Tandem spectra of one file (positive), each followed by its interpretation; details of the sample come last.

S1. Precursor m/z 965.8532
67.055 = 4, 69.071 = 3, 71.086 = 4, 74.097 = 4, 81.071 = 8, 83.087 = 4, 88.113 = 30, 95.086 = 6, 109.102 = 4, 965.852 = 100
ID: Best ion formula, uncertain: C61H114NaO6+. Class: Glycerolipids. Eluted at 14.0 min.
Peak formulas, by exact mass: 965.852 precursor; 109.102 C8H13+; 95.086 C7H11+; 83.087 C6H11+; 81.071 C6H9+; 71.086 C5H11+; 69.071 C5H9+; 67.055 C5H7+

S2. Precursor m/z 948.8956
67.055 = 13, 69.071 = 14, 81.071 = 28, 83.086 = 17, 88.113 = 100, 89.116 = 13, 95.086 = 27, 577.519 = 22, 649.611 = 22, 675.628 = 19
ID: Best ion formula, uncertain: C60H118NO6+. Eluted at 14.1 min.
Peak formulas, by exact mass: 675.628 C44H83O4+; 649.611 C42H81O4+; 577.519 C37H69O4+; 95.086 C7H11+; 83.086 C6H11+; 81.071 C6H9+; 69.071 C5H9+; 67.055 C5H7+

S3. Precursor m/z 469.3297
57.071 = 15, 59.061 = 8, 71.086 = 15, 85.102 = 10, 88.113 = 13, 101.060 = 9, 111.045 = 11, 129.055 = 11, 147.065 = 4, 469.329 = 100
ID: Best ion formula, uncertain: C28H46NaO4+. This ion alone may not settle the call. Eluted at 14.1 min.
Peak formulas, by exact mass: 469.329 precursor; 147.065 C6H11O4+; 129.055 C6H9O3+; 111.045 C6H7O2+; 101.060 C5H9O2+; 85.102 C6H13+; 71.086 C5H11+; 57.071 C4H9+

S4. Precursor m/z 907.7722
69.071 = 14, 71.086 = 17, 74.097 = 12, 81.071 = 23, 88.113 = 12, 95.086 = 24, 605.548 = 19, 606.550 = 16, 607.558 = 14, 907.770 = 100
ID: Likely formula C57H104O6 ([M+Na]+, ion C57H104NaO6+). Class: Glycerolipids. This scan alone may not settle the call. Eluted at 14.1 min.
Peak formulas, by exact mass: 907.770 precursor; 605.548 C37H74NaO4+; 95.086 C7H11+; 81.071 C6H9+; 71.086 C5H11+; 69.071 C5H9+

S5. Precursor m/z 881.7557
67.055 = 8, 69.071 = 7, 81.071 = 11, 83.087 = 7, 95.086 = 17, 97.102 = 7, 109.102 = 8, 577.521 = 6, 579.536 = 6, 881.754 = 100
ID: Likely formula C55H102O6 ([M+Na]+, ion C55H102NaO6+). Eluted at 14.2 min.
Peak formulas, by exact mass: 881.754 precursor; 109.102 C8H13+; 97.102 C7H13+; 95.086 C7H11+; 83.087 C6H11+; 81.071 C6H9+; 69.071 C5H9+; 67.055 C5H7+

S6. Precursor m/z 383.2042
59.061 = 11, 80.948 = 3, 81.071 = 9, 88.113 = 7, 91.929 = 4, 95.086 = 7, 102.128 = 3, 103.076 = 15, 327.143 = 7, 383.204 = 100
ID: Tentatively Tributyl citrate, CCCCOC(=O)CC(O)(CC(=O)OCCCC)C(=O)OCCCC (C18H32O7, [M+Na]+). Eluted at 14.3 min.
Peak formulas, by exact mass: 383.204 precursor; 327.143 C14H24NaO7+; 103.076 C5H11O2+; 95.086 C7H11+; 81.071 C6H9+
Candidates for C18H32O7 [M+Na]+, with the chance of each: Tributyl citrate, CCCCOC(=O)CC(O)(CC(=O)OCCCC)C(=O)OCCCC 69%; none of these 31%

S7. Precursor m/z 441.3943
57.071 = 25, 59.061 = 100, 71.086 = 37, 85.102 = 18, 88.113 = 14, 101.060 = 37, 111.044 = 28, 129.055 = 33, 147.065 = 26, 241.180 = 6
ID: Likely formula C27H52O4 ([M+H]+, ion C27H53O4+). Eluted at 14.3 min.
Peak formulas, by exact mass: 241.180 C14H25O3+; 147.065 C6H11O4+; 129.055 C6H9O3+; 111.044 C6H7O2+; 101.060 C5H9O2+; 85.102 C6H13+; 71.086 C5H11+; 57.071 C4H9+
Candidates for C27H52O4 [M+H]+, with the chance of each: CCCCCCCCCCCCCOC(=O)CCCCC(=O)OCCCCCCCC (in silico) 14%; none of these 86%

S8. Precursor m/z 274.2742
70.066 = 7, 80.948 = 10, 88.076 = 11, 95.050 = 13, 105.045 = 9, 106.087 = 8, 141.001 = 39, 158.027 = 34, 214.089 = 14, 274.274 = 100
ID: Ion formula C16H36NO2+; adduct and structure open. Eluted at 14.3 min.

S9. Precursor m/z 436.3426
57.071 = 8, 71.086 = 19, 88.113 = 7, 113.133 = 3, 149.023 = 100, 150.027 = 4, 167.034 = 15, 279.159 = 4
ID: Likely formula C26H42O4 ([M+NH4]+, ion C26H46NO4+). Class: Benzene and substituted derivatives. Eluted at 14.4 min.
Peak formulas, by exact mass: 279.159 C16H23O4+; 167.034 C8H7O4+; 149.023 C8H5O3+; 71.086 C5H11+; 57.071 C4H9+
Candidates for C26H42O4 [M+NH4]+, with the chance of each: Dinonyl phthalate, CCCCCCCCCOC(=O)c1ccccc1C(=O)OCCCCCCCCC 11%; Octyl decyl phthalate, CCCCCCCCCCOC(=O)c1ccccc1C(=O)OCCCCCCCC 5%; 1-O-heptyl 2-O-undecyl benzene-1,2-dicarboxylate, CCCCCCCCCCCOC(=O)c1ccccc1C(=O)OCCCCCCC 4%; bis(2-ethylheptyl) benzene-1,2-dicarboxylate, CCCCCC(CC)COC(=O)c1ccccc1C(=O)OCC(CC)CCCCC 3%; none of these 77%

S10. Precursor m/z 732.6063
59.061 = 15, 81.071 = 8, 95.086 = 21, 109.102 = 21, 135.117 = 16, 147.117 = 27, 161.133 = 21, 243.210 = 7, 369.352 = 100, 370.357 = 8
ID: Fragments with one fitting formula: 161.133 C12H17+, 147.117 C11H15+, 135.117 C10H15+, 109.102 C8H13+, 95.086 C7H11+, 81.071 C6H9+, 59.061 C2H7N2+. Eluted at 14.4 min.

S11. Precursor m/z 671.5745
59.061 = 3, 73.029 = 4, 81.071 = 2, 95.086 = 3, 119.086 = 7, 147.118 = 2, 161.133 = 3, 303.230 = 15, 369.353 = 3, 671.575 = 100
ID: Tentatively the lipid CE 18:2 (C45H76O2, [M+Na]+). Eluted at 14.5 min.
Peak formulas, by exact mass: 671.575 precursor; 303.230 C18H32NaO2+; 161.133 C12H17+; 147.118 C11H15+; 119.086 C9H11+; 95.086 C7H11+; 81.071 C6H9+; 73.029 C3H5O2+

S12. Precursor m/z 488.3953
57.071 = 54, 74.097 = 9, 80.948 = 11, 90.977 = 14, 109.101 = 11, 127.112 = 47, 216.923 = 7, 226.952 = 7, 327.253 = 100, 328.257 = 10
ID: Best ion formula, uncertain: C27H54NO6+. Eluted at 14.5 min.
Peak formulas, by exact mass: 327.253 C19H35O4+; 127.112 C8H15O+; 109.101 C8H13+; 57.071 C4H9+

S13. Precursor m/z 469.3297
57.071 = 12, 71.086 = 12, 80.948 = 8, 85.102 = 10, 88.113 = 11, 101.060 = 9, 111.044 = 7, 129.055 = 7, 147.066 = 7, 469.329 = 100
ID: Best ion formula, uncertain: C28H46NaO4+. This ion alone may not settle the call. Eluted at 14.6 min.
Peak formulas, by exact mass: 469.329 precursor; 147.066 C6H11O4+; 129.055 C6H9O3+; 111.044 C6H7O2+; 101.060 C5H9O2+; 85.102 C6H13+; 71.086 C5H11+; 57.071 C4H9+

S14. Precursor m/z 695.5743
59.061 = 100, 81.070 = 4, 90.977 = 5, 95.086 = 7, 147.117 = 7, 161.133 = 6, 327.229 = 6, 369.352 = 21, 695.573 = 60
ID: Best ion formula, uncertain: C47H76NaO2+. Some main peaks are unassigned, so the spectrum may be mixed. Eluted at 14.7 min.

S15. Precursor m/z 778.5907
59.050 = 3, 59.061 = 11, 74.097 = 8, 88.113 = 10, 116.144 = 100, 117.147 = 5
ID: Fragments with one fitting formula: 116.144 C7H18N+, 88.113 C5H14N+, 74.097 C4H12N+, 59.061 C2H7N2+. Eluted at 14.7 min.

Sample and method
Sample: run type: pooled QC
Project: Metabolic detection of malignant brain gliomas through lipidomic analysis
